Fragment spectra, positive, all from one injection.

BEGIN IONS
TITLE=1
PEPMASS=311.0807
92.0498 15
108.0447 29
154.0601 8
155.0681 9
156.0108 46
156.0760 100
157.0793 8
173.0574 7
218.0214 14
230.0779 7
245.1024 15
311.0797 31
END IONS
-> Likely Sulfadimethoxine, COc1cc(NS(=O)(=O)c2ccc(N)cc2)nc(OC)n1 (C12H14N4O4S, [M+H]+). Likely class: Benzene and substituted derivatives. Estimated probability 0.79. RT 260 s.
Fragment ions: 311.0797: C12H15N4O4S+ precursor; 245.1024: C12H13N4O2+ (loss of H2O2S); 218.0214: C6H8N3O4S+ (loss of C6H7N); 156.0760: C6H10N3O2+; 156.0108: C6H6NO2S+; 154.0601: C6H8N3O2+; 108.0447: C6H6NO+; 92.0498: C6H6N+
Structure candidates for C12H14N4O4S [M+H]+, most likely first: Sulfadimethoxine, COc1cc(NS(=O)(=O)c2ccc(N)cc2)nc(OC)n1, p=0.79; sulphamoprine, COc1cc(OC)nc(NS(=O)(=O)c2ccc(N)cc2)n1, p=0.09; Sulfadoxine, COc1ncnc(NS(=O)(=O)c2ccc(N)cc2)c1OC, p=0.05; other, p=0.07

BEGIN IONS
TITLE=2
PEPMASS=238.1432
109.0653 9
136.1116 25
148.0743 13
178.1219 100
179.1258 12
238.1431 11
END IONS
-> Likely formula C13H19NO3 ([M+H]+, ion C13H20NO3+). Estimated probability 0.86. RT 324 s.
Fragment ions: 238.1431: C13H20NO3+ precursor; 178.1219: C11H16NO+ (loss of C2H4O2); 136.1116: C9H14N+; 109.0653: C7H9O+

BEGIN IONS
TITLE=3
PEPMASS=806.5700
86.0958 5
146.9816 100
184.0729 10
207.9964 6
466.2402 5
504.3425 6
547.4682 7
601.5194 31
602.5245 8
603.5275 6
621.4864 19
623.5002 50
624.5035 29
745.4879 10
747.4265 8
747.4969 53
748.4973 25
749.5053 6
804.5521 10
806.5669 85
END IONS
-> Ion formula probably C44H82NNaO8P+. Likely class: Glycerophospholipids. Estimated probability 0.74. RT 511 s.
Fragment ions: 806.5669: C44H82NNaO8P+ precursor; 749.5053: C41H75NaO8P+ (loss of C3H7N); 747.4969: C41H73NaO8P+ (loss of C3H9N); 146.9816: C2H5NaO4P+; 86.0958: C5H12N+

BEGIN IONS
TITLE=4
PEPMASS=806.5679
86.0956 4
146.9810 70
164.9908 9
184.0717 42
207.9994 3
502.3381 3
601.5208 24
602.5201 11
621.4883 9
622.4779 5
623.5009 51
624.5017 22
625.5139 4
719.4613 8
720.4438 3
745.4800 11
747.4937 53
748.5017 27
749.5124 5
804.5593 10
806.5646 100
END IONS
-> Ion formula probably C44H82NNaO8P+. Likely class: Glycerophospholipids. Estimated probability 0.74. RT 537 s.
Fragment ions: 749.5124: C41H75NaO8P+ (loss of C3H7N); 748.5017: C41H74NaO8P+•; 747.4937: C41H73NaO8P+ (loss of C3H9N); 719.4613: C39H69NaO8P+ (loss of C5H13N); 146.9810: C2H5NaO4P+; 86.0956: C5H12N+

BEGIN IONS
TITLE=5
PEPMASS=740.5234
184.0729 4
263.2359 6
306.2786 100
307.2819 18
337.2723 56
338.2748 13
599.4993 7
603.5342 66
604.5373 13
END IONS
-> [M+H]+ of C41H74NO8P; a weak lead is LNAPE 18:2/N-18:2, CCCCCC=CCC=CCCCCCCCC(=O)NCCOP(=O)(O)OCC(O)COC(=O)CCCCCCCC=CCC=CCCCCC or something close to it. Likely class: Glycerophospholipids. Estimated probability 0.55. RT 540 s.
Fragment ions: 603.5342: C39H71O4+; 599.4993: C39H67O4+; 337.2723: C21H37O3+; 306.2786: C20H36NO+; 263.2359: C18H31O+; 184.0729: C5H15NO4P+
Structure candidates for C41H74NO8P [M+H]+, most likely first: LNAPE 18:2/N-18:2, CCCCCC=CCC=CCCCCCCCC(=O)NCCOP(=O)(O)OCC(O)COC(=O)CCCCCCCC=CCC=CCCCCC, p=0.55; other, p=0.45

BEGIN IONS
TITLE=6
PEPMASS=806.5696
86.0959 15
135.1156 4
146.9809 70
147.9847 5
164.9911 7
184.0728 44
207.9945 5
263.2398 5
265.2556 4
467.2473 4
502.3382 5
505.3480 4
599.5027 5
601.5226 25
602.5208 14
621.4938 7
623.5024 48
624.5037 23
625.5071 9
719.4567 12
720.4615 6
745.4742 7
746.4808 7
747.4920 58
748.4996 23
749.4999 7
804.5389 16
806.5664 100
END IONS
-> Ion formula probably C44H82NNaO8P+. Estimated probability 0.74. RT 543 s.
Fragment ions: 806.5664: C44H82NNaO8P+ precursor; 749.4999: C40H73NNaO8P+•; 748.4996: C41H74NaO8P+•; 747.4920: C41H73NaO8P+ (loss of C3H9N); 719.4567: C39H69NaO8P+ (loss of C5H13N); 164.9911: C2H7NaO5P+; 146.9809: C2H5NaO4P+; 86.0959: C5H12N+

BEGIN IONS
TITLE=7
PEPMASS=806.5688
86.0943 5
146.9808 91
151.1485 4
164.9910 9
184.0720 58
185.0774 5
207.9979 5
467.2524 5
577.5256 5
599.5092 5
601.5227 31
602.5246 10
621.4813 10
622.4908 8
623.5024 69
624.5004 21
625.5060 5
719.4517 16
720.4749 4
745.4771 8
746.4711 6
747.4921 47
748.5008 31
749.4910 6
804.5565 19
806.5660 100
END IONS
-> Ion formula probably C44H82NNaO8P+. Estimated probability 0.74. RT 545 s.
Fragment ions: 806.5660: C44H82NNaO8P+ precursor; 748.5008: C41H74NaO8P+•; 747.4921: C41H73NaO8P+ (loss of C3H9N); 599.5092: C34H73NaO4P+; 207.9979: C3H8NNaO6P+; 164.9910: C2H7NaO5P+; 151.1485: C11H19+; 146.9808: C2H5NaO4P+

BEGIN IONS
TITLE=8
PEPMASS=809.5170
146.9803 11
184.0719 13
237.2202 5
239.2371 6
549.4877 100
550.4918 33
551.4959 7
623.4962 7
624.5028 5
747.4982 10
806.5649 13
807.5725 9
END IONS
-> Likely formula C41H77O13P ([M+H]+, ion C41H78O13P+). Likely class: Glycerophospholipids. Estimated probability 0.89. RT 555 s.
Fragment ions: 623.4962: C34H72O7P+; 549.4877: C35H65O4+; 239.2371: C16H31O+; 237.2202: C16H29O+; 184.0719: C9H12O4+•

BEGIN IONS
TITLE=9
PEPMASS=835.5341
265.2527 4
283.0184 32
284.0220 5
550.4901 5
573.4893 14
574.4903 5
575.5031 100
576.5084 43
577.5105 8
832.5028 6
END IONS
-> Likely the lipid PI 34:2 (C43H79O13P, [M+H]+). Estimated probability 0.75. RT 563 s.
Fragment ions: 575.5031: C37H67O4+; 573.4893: C37H65O4+; 265.2527: C18H33O+

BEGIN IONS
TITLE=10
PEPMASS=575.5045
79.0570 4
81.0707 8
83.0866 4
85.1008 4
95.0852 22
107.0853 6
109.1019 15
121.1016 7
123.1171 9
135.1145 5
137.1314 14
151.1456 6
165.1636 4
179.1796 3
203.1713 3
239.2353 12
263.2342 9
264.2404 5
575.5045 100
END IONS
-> Ion formula probably C37H67O4+. Estimated probability 0.56. RT 574 s.
Fragment ions: 575.5045: C37H67O4+ precursor; 239.2353: C16H31O+; 179.1796: C13H23+; 165.1636: C12H21+; 137.1314: C10H17+; 123.1171: C9H15+; 121.1016: C9H13+; 109.1019: C8H13+; 107.0853: C8H11+; 95.0852: C7H11+; 85.1008: C6H13+; 83.0866: C6H11+; 81.0707: C6H9+

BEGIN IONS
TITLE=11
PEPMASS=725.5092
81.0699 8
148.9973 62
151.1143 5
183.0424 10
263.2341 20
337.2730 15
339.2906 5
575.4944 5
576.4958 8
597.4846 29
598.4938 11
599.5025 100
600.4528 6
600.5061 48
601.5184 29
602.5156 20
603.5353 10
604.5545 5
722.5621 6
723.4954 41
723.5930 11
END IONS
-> [M+H]+ of C41H73O8P; a weak lead is CCCCCC=CCC=CCCCCCCCC(=O)OCC(COP(=O)(O)OCC)OC(=O)CCCCCCCC=CCC=CCCCCC or something close to it. Likely class: Glycerophospholipids. Estimated probability 0.52. RT 584 s.
Fragment ions: 603.5353: C39H71O4+; 601.5184: C39H69O4+; 599.5025: C39H67O4+; 598.4938: C39H66O4+•; 339.2906: C21H39O3+; 337.2730: C21H37O3+; 183.0424: C5H12O5P+; 81.0699: C6H9+
Structure candidates for C41H73O8P [M+H]+, most likely first: CCCCCC=CCC=CCCCCCCCC(=O)OCC(COP(=O)(O)OCC)OC(=O)CCCCCCCC=CCC=CCCCCC, p=0.52; CCC=CCC=CCC=CCCCCCCCCCC(=O)OC(COC(=O)CCCCCCCC=CCCCCCC)COP(=O)(O)OCC, p=0.07; CCCCC=CCC=CCCCCCCCC(=O)OCC(COP(=O)(O)OCC)OC(=O)CCCCCCCC=CCC=CCCCCCC, p=0.03; other, p=0.38

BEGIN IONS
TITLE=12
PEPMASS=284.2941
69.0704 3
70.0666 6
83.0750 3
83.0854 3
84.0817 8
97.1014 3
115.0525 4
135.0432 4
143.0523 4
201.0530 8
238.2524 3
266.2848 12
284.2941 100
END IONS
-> Likely formula C18H37NO ([M+H]+, ion C18H38NO+). Estimated probability 0.83. RT 587 s.
Fragment ions: 284.2941: C18H38NO+ precursor; 266.2848: C18H36N+ (loss of H2O); 238.2524: C16H32N+ (loss of C2H6O); 97.1014: C7H13+; 84.0817: C5H10N+; 83.0854: C6H11+; 69.0704: C5H9+

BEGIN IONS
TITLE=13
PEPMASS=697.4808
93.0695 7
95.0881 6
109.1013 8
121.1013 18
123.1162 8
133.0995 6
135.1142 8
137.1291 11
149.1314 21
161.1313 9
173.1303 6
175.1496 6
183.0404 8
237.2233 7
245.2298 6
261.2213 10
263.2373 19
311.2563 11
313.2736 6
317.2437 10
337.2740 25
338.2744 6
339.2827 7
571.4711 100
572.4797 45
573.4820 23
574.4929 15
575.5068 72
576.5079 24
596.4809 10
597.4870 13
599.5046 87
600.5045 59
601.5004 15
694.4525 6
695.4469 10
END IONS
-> Likely formula C39H69O8P ([M+H]+, ion C39H70O8P+). Estimated probability 0.84. RT 601 s.
Fragment ions: 599.5046: C39H67O4+ (loss of H3PO4); 597.4870: C39H65O4+ (loss of H5O4P); 575.5068: C37H67O4+; 574.4929: C37H66O4+•; 572.4797: C37H64O4+•; 571.4711: C37H63O4+; 337.2740: C21H37O3+; 313.2736: C19H37O3+; 311.2563: C19H35O3+; 263.2373: C18H31O+; 261.2213: C18H29O+; 183.0404: C5H12O5P+; 161.1313: C12H17+; 149.1314: C11H17+; 123.1162: C9H15+; 121.1013: C9H13+; 109.1013: C8H13+; 93.0695: C7H9+

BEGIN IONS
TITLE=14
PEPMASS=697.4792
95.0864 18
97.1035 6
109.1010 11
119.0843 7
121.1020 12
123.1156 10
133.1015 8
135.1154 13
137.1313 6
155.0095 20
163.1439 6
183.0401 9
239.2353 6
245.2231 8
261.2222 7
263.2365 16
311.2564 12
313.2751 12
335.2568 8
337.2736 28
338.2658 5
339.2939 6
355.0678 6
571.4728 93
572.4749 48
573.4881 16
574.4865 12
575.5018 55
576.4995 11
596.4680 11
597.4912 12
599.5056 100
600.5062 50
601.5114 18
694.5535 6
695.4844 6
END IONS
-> Likely formula C39H69O8P ([M+H]+, ion C39H70O8P+). Estimated probability 0.84. RT 603 s.
Fragment ions: 599.5056: C39H67O4+ (loss of H3PO4); 597.4912: C39H65O4+ (loss of H5O4P); 575.5018: C37H67O4+; 573.4881: C37H65O4+; 571.4728: C37H63O4+; 337.2736: C21H37O3+; 335.2568: C21H35O3+; 313.2751: C19H37O3+; 311.2564: C19H35O3+; 263.2365: C18H31O+; 261.2222: C18H29O+; 239.2353: C16H31O+; 155.0095: C3H8O5P+; 137.1313: C10H17+; 133.1015: C10H13+; 123.1156: C9H15+; 121.1020: C9H13+; 119.0843: C9H11+; 109.1010: C8H13+; 95.0864: C7H11+

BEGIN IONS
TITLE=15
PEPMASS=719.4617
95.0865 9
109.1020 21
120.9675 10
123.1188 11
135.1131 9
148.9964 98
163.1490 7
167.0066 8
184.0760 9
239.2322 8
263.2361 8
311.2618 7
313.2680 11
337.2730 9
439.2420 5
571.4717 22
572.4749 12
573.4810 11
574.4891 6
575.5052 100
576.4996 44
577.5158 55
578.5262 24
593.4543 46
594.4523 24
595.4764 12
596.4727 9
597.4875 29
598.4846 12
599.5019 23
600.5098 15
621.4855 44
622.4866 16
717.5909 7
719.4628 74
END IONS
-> Likely formula C39H69O8P ([M+Na]+, ion C39H69NaO8P+). Estimated probability 0.77. RT 604 s.
Fragment ions: 719.4628: C39H69NaO8P+ precursor; 621.4855: C39H66NaO4+ (loss of H3PO4); 599.5019: C37H68NaO4+; 597.4875: C37H66NaO4+; 577.5158: C37H69O4+; 163.1490: C12H19+; 148.9964: C2H7NaO4P+; 120.9675: C2H2O4P+; 109.1020: C8H13+; 95.0865: C7H11+

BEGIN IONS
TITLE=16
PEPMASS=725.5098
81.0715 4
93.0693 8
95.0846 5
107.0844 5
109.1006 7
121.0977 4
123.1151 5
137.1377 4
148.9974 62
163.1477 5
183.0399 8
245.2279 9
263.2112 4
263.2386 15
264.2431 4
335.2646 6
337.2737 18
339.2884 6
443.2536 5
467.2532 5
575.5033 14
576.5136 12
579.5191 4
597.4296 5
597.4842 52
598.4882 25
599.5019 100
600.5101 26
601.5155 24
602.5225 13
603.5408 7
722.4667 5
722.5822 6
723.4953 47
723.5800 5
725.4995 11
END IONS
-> [M+H]+ of C41H73O8P; a weak lead is CCCCCC=CCC=CCCCCCCCC(=O)OCC(COP(=O)(O)OCC)OC(=O)CCCCCCCC=CCC=CCCCCC or something close to it. Estimated probability 0.53. RT 604 s.
Fragment ions: 601.5155: C39H69O4+; 600.5101: C39H68O4+•; 599.5019: C39H67O4+; 597.4296: C34H62O6P+; 576.5136: C37H68O4+•; 575.5033: C37H67O4+; 467.2532: C25H40O6P+; 443.2536: C23H40O6P+; 339.2884: C21H39O3+; 337.2737: C21H37O3+; 263.2386: C18H31O+; 245.2279: C18H29+; 163.1477: C12H19+; 109.1006: C8H13+; 107.0844: C8H11+; 95.0846: C7H11+; 93.0693: C7H9+
Structure candidates for C41H73O8P [M+H]+, most likely first: CCCCCC=CCC=CCCCCCCCC(=O)OCC(COP(=O)(O)OCC)OC(=O)CCCCCCCC=CCC=CCCCCC, p=0.53; CCC=CCC=CCC=CCCCCCCCCCC(=O)OC(COC(=O)CCCCCCCC=CCCCCCC)COP(=O)(O)OCC, p=0.07; CCCCC=CCC=CCCCCCCCC(=O)OCC(COP(=O)(O)OCC)OC(=O)CCCCCCCC=CCC=CCCCCCC, p=0.03; other, p=0.37

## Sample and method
Source given for the study: food metagenome
Acquired on: maXis
Sample: material: Coffee_NS_as_to_type
Title: Qemistree Food data set with inputs
Tags: food, metabolome, Global FoodOmics
